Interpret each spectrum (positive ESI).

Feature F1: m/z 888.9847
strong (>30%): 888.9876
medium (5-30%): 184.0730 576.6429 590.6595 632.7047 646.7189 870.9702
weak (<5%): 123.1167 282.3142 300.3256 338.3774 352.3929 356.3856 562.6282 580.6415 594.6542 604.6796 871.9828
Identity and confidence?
Precursor loses H2O to 870.9702. No confident formula. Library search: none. Elutes at 4480 s.

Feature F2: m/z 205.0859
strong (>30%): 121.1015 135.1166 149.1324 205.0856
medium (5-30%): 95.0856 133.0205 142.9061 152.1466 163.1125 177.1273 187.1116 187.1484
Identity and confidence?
Best ion formula, uncertain: C12H13O3+. This scan alone may not settle the call. Elutes at 4837 s.

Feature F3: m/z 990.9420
strong (>30%): 577.6300 [C40H81O+] 605.6523 689.8031 691.8020 717.8168 [C51H105+]
medium (5-30%): 579.6442 [C40H83O+] 663.7168 719.9373 973.2614 974.1069
weak (<5%): 607.7107 633.7300 661.7445 691.0603 692.8145 716.8322 718.5507 956.1268
Annotation?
Best ion formula, uncertain: C63H124NO6+. Estimated probability 0.71. Elutes at 4439 s.

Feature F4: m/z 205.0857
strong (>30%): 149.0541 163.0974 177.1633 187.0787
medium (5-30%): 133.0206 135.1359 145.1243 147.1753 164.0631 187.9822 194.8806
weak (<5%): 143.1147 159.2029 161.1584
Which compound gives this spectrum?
Composition C12H13O3+; not identified further. This scan alone may not settle the call. Much of the strong signal is not assigned to this ion. Elutes at 4903 s.

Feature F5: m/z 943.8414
strong (>30%): 641.6718 [C44H85N2+] 642.6888 [C45H88N+] 650.7355 926.0405 926.9857
medium (5-30%): 643.7141 [C46H91+] 649.7231 [C45H93O+] 908.1183 925.0853
weak (<5%): 593.6650 594.7634 640.7024 644.7827 655.7760 656.7511 884.0583 885.0146 909.0201
What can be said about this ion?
Best ion formula, uncertain: C59H111N2O6+. Another ion of the same compound would help confirm this. Estimated probability 0.74. Elutes at 4278 s.

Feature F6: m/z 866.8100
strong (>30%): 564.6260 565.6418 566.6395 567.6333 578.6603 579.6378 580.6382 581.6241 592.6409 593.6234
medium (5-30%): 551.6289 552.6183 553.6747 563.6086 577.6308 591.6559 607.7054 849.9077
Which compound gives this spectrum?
Best ion formula, uncertain: C54H106NO6+. What was isolated is the M+2 isotope of that ion. Estimated probability 0.77. Elutes at 4291 s.

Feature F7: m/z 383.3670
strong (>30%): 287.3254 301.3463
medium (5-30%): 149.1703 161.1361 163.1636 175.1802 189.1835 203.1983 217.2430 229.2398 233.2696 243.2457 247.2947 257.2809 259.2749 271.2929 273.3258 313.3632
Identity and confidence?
Composition C28H47+; not identified further. This scan alone may not settle the call. Much of the strong signal is not assigned to this ion. Elutes at 4400 s.

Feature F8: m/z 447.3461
strong (>30%): 141.1442 289.2349 [C16H33O4+] 307.2250 [C19H31O3+]
medium (5-30%): 99.0995 149.0092 431.1959
weak (<5%): 141.8217 287.1266 290.2303 307.8837 429.5074
Best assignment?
Best ion formula, uncertain: C28H47O4+. Estimated probability 0.62. Elutes at 5093 s.

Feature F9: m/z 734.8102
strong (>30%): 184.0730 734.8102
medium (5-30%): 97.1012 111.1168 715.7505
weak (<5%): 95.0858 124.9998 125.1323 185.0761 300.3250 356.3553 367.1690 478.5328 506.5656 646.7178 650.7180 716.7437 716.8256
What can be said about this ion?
Small ions: 111.1168 C8H15+, 97.1012 C7H13+. No confident formula. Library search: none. Elutes at 4304 s.

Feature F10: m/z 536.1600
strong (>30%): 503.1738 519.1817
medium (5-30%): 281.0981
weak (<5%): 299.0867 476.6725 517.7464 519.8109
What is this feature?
Reads as siloxane background ion. This scan alone may not settle the call. Estimated probability 0.93. Elutes at 4943 s.

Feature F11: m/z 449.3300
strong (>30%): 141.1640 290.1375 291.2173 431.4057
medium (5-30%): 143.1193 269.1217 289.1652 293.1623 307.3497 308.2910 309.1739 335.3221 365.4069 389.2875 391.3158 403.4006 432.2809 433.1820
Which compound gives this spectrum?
Small ions: 143.1193 C7H15N2O+, 141.1640 C10H21+. No confident formula. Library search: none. Elutes at 5059 s.

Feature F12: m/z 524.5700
strong (>30%): 507.5501 [C35H71O+ (loss of NH3)]
medium (5-30%): 464.3466 466.3531 489.5149 516.1074
Annotation?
Best ion formula, uncertain: C35H74NO+. This scan alone may not settle the call. Estimated probability 0.71. Elutes at 5037 s.
Ranked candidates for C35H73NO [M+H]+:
- N-heptadecyl-N-octadecylhydroxylamine, CCCCCCCCCCCCCCCCCCN(O)CCCCCCCCCCCCCCCCC 7%
- 18-(heptadecylamino)octadecan-7-ol, CCCCCCCCCCCCCCCCCNCCCCCCCCCCCC(O)CCCCCC 3%
- not listed 90%

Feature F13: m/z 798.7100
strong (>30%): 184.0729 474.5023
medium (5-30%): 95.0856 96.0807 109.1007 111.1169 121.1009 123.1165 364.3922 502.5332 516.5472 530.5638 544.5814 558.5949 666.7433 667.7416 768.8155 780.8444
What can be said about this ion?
Small ions: 111.1169 C8H15+, 95.0856 C7H11+. No confident formula. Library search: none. Elutes at 4411 s.

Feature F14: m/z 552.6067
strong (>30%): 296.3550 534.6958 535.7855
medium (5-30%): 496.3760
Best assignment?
Reads as inorganic or metal-containing ion. This scan alone may not settle the call. Estimated probability 0.74. Elutes at 4554 s.

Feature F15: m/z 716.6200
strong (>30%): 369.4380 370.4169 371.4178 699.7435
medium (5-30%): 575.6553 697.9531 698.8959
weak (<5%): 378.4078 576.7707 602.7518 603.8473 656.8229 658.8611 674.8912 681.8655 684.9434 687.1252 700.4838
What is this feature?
Best ion formula, uncertain: C49H80NO2+. What was isolated is the M+2 isotope of that ion. Elutes at 4282 s.

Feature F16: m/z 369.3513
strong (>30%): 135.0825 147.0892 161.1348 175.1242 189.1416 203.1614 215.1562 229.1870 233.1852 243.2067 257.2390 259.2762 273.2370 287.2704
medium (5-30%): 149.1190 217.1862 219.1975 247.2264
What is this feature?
Composition C27H45+; not identified further. This scan alone may not settle the call. Much of the strong signal is not assigned to this ion. Elutes at 4500 s.

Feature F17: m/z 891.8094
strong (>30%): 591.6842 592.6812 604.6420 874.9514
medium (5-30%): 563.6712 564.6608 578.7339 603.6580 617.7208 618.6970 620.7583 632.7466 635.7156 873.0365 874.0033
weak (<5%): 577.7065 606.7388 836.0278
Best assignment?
Best ion formula, uncertain: C56H108NO6+. What was isolated is the M+1 isotope of that ion. Estimated probability 0.58. Elutes at 4274 s.

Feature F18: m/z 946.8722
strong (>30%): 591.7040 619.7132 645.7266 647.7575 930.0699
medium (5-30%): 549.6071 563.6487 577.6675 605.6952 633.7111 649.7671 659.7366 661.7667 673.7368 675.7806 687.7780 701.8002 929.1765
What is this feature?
Composition C60H116NO6+; not identified further. This scan alone may not settle the call. Elutes at 4360 s.

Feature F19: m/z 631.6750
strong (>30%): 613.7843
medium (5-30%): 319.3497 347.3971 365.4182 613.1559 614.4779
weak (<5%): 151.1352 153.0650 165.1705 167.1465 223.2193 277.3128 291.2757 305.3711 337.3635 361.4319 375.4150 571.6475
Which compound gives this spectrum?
Composition C44H87O+; not identified further. This scan alone may not settle the call. Much of the strong signal is not assigned to this ion. Elutes at 4408 s.

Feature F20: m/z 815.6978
strong (>30%): 184.0349 [C4H11NO5P+] 797.8322
weak (<5%): 184.7790 559.5715 630.7119 691.7646 704.5873 727.8193 741.7137 755.7578 772.6594 780.0205 798.8726
Identity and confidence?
Best ion formula, uncertain: C47H96N2O6P+. Estimated probability 0.55. Elutes at 4670 s.

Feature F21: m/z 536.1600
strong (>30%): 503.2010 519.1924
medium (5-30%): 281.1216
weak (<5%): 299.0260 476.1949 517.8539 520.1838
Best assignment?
Reads as siloxane background ion. This scan alone may not settle the call. Estimated probability 0.93. Elutes at 4812 s.

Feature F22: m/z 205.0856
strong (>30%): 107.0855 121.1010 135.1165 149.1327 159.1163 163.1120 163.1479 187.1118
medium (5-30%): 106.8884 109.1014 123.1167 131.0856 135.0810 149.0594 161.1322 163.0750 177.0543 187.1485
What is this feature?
Composition C12H13O3+; not identified further. Elutes at 4583 s.

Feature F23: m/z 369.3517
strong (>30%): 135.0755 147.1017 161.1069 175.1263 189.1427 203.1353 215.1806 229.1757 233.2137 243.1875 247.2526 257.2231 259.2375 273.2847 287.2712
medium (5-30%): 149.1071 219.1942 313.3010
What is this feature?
Composition C27H45+; not identified further. This scan alone may not settle the call. Much of the strong signal is not assigned to this ion. Elutes at 4438 s.

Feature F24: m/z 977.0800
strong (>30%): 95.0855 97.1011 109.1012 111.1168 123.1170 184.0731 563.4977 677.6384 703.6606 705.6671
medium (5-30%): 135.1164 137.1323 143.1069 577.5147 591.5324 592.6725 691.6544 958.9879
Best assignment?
Small ions: 123.1170 C9H15+, 111.1168 C8H15+, 97.1011 C7H13+. No confident formula. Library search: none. Elutes at 4436 s.

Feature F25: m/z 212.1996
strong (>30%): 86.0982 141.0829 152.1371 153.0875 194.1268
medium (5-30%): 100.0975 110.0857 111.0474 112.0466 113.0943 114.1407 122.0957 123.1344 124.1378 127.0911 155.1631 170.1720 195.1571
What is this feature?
Best ion formula, uncertain: C13H26NO+. This scan alone may not settle the call. Much of the strong signal is not assigned to this ion. Elutes at 5021 s.

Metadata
Sample origin: Homo sapiens
MS platform: LTQ Orbitrap Velos
Sample: method: lipidomics LC-MS/MS, HSST3 column, positive mode; treatment: icMERS-CoV infection; material: primary lung fibroblasts; time: 24 h
Project: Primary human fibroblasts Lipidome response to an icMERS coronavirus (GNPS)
